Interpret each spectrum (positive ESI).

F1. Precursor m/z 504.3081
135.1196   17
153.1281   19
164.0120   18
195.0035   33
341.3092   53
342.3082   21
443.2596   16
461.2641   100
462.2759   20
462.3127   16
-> Likely the lipid LPE 18:0 (C23H48NO7P, [M+Na]+). RT 439 s.
Fragment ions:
153.1281: C10H17O+
195.0035: C3H9NaO6P+
461.2641: C21H43NaO7P+

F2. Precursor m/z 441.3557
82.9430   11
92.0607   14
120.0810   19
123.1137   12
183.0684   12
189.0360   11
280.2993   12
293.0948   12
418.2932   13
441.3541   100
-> By mass alone: 120.0810 C8H10N+. No confident formula. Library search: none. RT 562 s.

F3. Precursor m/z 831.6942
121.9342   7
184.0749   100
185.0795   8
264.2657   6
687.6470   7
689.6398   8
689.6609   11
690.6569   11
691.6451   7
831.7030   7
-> Likely the lipid SM 42:1;O3 (C47H95N2O7P, [M+H]+). RT 460 s.
Fragment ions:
690.6569: C41H89NO4P+
691.6451: C40H88N2O4P+
831.7030: precursor

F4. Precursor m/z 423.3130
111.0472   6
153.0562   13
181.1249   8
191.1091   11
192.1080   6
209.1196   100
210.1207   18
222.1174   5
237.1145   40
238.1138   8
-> Ion formula probably C25H43O5+. This scan alone may not settle the call. Some main peaks are unassigned, so the spectrum may be mixed. RT 537 s.

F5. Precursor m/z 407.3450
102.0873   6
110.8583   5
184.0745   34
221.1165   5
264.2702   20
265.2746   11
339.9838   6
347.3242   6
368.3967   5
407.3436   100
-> Mass differences fit C2H4O2 to 347.3242. No confident formula. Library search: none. RT 527 s.

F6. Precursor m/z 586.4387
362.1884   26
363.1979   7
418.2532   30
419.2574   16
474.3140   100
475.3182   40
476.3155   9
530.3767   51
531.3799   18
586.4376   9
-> Likely formula C36H60NO3P ([M+H]+, ion C36H61NO3P+). RT 707 s.
Fragment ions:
362.1884: C20H29NO3P+
418.2532: C24H37NO3P+
474.3140: C28H45NO3P+
530.3767: C32H53NO3P+
586.4376: precursor
Structure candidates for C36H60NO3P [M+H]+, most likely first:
CCCCN(CCCC)P(=O)(Oc1ccc(C(C)(C)C)cc1C(C)(C)C)Oc1ccc(C(C)(C)C)cc1C(C)(C)C (in silico): 0.11
CC(C)(C)c1cc(C(C)(C)C)c(OP(N)(=O)Oc2c(C(C)(C)C)cc(C(C)(C)C)cc2C(C)(C)C)c(C(C)(C)C)c1 (in silico): 0.03
other: 0.86

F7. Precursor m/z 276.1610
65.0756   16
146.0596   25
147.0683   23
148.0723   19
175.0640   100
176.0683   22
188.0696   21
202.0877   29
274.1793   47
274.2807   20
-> Ion formula probably C16H22NO3+. RT 675 s.
Fragment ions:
146.0596: C9H8NO+
188.0696: C11H10NO2+
202.0877: C12H12NO2+
Structure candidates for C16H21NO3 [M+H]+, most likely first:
3-hydroxy-2-(7-hydroxyheptyl)-1H-quinolin-4-one, OCCCCCCCc1nc2ccccc2c(O)c1O (in silico): 0.11
other: 0.89

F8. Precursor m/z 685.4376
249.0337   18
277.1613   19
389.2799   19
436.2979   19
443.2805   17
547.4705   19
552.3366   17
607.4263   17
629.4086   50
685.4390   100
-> Composition C42H63NaO4P+; not identified further. Another ion of the same compound would help confirm this. RT 520 s.

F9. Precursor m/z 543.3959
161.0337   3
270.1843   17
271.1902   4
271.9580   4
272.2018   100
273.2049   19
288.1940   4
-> Ion formula probably C36H51N2O2+. RT 376 s.
Fragment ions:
270.1843: C18H24NO+
272.2018: C18H26NO+
288.1940: C18H26NO2+

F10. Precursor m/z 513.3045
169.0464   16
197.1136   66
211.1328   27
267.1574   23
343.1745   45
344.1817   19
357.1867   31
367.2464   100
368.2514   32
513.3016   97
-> Ion formula probably C25H46NaO9+. RT 421 s.
Fragment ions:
169.0464: C6H10NaO4+
197.1136: C9H18NaO3+
211.1328: C12H19O3+
357.1867: C16H30NaO7+
367.2464: C19H36NaO5+
513.3016: precursor
Structure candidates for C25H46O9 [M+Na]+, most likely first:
CCCCCCCC(CC(=O)O)OC(=O)CC(CCCCCC)OC1OC(C)C(O)C(O)C1O: 0.14
CCCCCCCC(CC(=O)O)OC(=O)CC(CCCCCCC)OC1OCC(O)C(O)C1O: 0.03
other: 0.83

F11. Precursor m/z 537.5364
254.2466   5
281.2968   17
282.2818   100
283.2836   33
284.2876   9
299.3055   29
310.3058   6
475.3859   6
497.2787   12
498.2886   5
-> Composition C34H69N2O2+; not identified further. This scan alone may not settle the call. RT 626 s.

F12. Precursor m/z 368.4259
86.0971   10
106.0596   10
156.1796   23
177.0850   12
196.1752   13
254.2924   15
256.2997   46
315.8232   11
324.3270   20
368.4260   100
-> Likely formula C25H54N ([M]+, ion C25H54N+). RT 498 s.

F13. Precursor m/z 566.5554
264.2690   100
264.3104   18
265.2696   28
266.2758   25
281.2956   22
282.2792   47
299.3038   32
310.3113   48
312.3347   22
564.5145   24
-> Composition C36H72NO3+; not identified further. This scan alone may not settle the call. Some main peaks are unassigned, so the spectrum may be mixed. RT 694 s.

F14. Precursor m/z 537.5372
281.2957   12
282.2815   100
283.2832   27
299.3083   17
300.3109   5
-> Tentatively N-[2-(hexadecanoylamino)ethyl]hexadecanamide, CCCCCCCCCCCCCCCC(=O)NCCNC(=O)CCCCCCCCCCCCCCC or a related isomer (C34H68N2O2, [M+H]+). RT 631 s.
Fragment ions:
281.2957: C18H37N2+
282.2815: C18H36NO+
299.3083: C18H39N2O+
Structure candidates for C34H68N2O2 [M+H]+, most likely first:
N-[2-(hexadecanoylamino)ethyl]hexadecanamide, CCCCCCCCCCCCCCCC(=O)NCCNC(=O)CCCCCCCCCCCCCCC: 0.68
other: 0.32

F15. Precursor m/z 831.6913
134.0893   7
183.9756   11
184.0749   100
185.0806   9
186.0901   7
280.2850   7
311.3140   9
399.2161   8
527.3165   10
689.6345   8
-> A weak lead: SM 42:1;O3, C47H95N2O7P, [M+H]+. RT 442 s.

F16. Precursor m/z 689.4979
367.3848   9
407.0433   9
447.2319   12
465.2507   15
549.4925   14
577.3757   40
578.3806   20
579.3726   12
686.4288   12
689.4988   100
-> No confident formula. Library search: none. RT 726 s.

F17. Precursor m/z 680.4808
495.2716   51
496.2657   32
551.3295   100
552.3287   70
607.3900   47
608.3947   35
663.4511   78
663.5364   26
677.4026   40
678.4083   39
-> Ion formula probably C42H67NO4P+. This scan alone may not settle the call. RT 770 s.

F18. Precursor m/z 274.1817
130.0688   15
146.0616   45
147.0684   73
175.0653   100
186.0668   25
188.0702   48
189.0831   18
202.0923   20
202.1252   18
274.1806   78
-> Likely formula C17H23NO2 ([M+H]+, ion C17H24NO2+). RT 567 s.

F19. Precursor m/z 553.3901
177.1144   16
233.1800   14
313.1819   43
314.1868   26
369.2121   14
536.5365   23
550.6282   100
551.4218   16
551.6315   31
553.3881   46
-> Ion formula probably C33H54NaO5+. This scan alone may not settle the call. Some main peaks are unassigned, so the spectrum may be mixed. RT 652 s.

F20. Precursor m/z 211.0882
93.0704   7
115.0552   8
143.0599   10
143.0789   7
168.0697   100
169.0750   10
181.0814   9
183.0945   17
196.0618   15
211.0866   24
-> Likely formula C13H10N2O ([M+H]+, ion C13H11N2O+). This scan alone may not settle the call. RT 49 s.
Fragment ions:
115.0552: C9H7+
143.0599: C9H7N2+
211.0866: precursor
Structure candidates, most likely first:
Pyocyanin, C[n+]1c2ccccc2nc2c([O-])cccc21 as [M+H]+: 0.31
C[n+]1c2ccccc2nc2cc(O)ccc21 as [M]+: 0.03
other: 0.66

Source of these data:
Source given for the study: Homo sapiens
MS platform: maXis
Preparation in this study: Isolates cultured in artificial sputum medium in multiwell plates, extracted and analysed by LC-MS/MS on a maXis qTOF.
Medium: artificial sputum medium
Material: culture
Project: CF Strains ASM Media
